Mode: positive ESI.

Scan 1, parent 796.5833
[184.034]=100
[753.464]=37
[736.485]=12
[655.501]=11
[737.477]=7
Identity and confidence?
Ion formula C45H83NO8P+; adduct and structure open. A better scan would help confirm this. RT = 20.0 min

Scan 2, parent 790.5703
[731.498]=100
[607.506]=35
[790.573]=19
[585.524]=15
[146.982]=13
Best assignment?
Likely formula C44H82NO7P ([M+Na]+, ion C44H82NNaO7P+). Class: Glycerophospholipids. RT = 20.1 min.
Peak formulas, by exact mass: 146.982: C2H5NaO4P+; 585.524: C39H69O3+; 731.498: C41H73NaO7P+ (loss of C3H9N); 790.573: C44H82NNaO7P+ precursor

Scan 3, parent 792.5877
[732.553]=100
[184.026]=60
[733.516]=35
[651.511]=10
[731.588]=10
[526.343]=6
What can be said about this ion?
Ion formula probably C46H83NO7P+. A better scan would help confirm this. Some main peaks are unassigned, so the spectrum may be mixed. RT = 20.2 min

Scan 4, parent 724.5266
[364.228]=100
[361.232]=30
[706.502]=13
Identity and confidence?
Ion formula probably C41H75NO7P+. A better scan would help confirm this. RT = 20.2 min

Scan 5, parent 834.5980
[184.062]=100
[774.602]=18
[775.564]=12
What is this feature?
Ion formula probably C48H85NO8P+. A better scan would help confirm this. RT = 20.2 min

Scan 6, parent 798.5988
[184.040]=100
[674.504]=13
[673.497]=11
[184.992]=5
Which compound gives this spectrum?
Likely formula C45H84NO8P ([M+H]+, ion C45H85NO8P+). Class: Glycerophospholipids. A better scan would help confirm this. RT = 20.3 min.
Peak formulas, by exact mass: 184.040: C11H6NO2+

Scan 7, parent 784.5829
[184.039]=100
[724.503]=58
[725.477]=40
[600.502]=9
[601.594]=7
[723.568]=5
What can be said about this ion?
Tentatively the lipid PC 36:3 (C44H82NO8P, [M+H]+). RT = 20.4 min.
Peak formulas, by exact mass: 184.039: C11H6NO2+; 723.568: C43H80O6P+ (loss of CH3NO2); 724.503: C41H73O8P+•

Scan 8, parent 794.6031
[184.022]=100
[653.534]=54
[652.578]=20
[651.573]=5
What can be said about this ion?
Ion formula probably C46H85NO7P+. A better scan would help confirm this. Some main peaks are unassigned, so the spectrum may be mixed. RT = 20.7 min

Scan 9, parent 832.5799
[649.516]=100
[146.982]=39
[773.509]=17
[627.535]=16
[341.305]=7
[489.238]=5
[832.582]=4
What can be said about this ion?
Tentatively the lipid PC 38:4 (C46H84NO8P, [M+Na]+). RT = 20.8 min.
Peak formulas, by exact mass: 146.982: C2H5NaO4P+; 341.305: C21H41O3+; 489.238: C25H39NaO6P+; 627.535: C41H71O4+; 773.509: C43H75NaO8P+ (loss of C3H9N); 832.582: C46H84NNaO8P+ precursor

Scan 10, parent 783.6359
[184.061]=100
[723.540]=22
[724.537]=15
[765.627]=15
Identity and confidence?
Ion formula probably C45H88N2O6P+. A better scan would help confirm this. RT = 20.8 min

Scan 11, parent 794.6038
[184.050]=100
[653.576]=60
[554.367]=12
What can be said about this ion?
Ion formula probably C46H85NO7P+. Class: Glycerophospholipids. RT = 21.1 min

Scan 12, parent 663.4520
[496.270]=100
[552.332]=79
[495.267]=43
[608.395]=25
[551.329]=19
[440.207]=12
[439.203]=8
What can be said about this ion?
Likely Tris(2,4-di-tert-butylphenyl)phosphate, CC(C)(C)c1ccc(OP(=O)(Oc2ccc(C(C)(C)C)cc2C(C)(C)C)Oc2ccc(C(C)(C)C)cc2C(C)(C)C)c(C(C)(C)C)c1 (C42H63O4P, [M+H]+). RT = 21.2 min

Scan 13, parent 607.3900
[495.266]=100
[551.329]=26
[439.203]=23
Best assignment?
Likely formula C38H55O4P ([M+H]+, ion C38H56O4P+). Class: Organic phosphoric acids and derivatives. RT = 21.3 min.
Possible structures for C38H55O4P [M+H]+ (probability): CC(C)(C)c1ccc(OP(=O)(Oc2ccc(C(C)(C)C)cc2C(C)(C)C)Oc2ccc(C(C)(C)C)cc2C(C)(C)C)cc1 (in silico) (16%); (2-tert-butylphenyl) bis(2,4-ditert-butylphenyl) phosphate, CC(C)(C)c1ccc(OP(=O)(Oc2ccccc2C(C)(C)C)Oc2ccc(C(C)(C)C)cc2C(C)(C)C)c(C(C)(C)C)c1 (4%); not listed (80%)
Peak formulas, by exact mass: 439.203: C26H32O4P+; 495.266: C30H40O4P+; 551.329: C34H48O4P+ (loss of C4H8)

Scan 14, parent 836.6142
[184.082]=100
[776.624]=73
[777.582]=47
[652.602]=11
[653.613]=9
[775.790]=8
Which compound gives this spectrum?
Ion formula probably C48H87NO8P+. A better scan would help confirm this. RT = 21.4 min

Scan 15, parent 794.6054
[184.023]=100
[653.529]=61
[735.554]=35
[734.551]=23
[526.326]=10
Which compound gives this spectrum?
Ion formula probably C46H85NO7P+. A better scan would help confirm this. RT = 21.7 min

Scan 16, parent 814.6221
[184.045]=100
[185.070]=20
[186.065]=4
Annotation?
Ion formula probably C46H87NO8P+. What was isolated is the M+2 isotope of that ion. RT = 21.7 min

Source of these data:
Mass spectrometer: LTQ Velos ETD
Method: LC-MS/MS lipidomics positive mode
Run type: pooled QC
Title: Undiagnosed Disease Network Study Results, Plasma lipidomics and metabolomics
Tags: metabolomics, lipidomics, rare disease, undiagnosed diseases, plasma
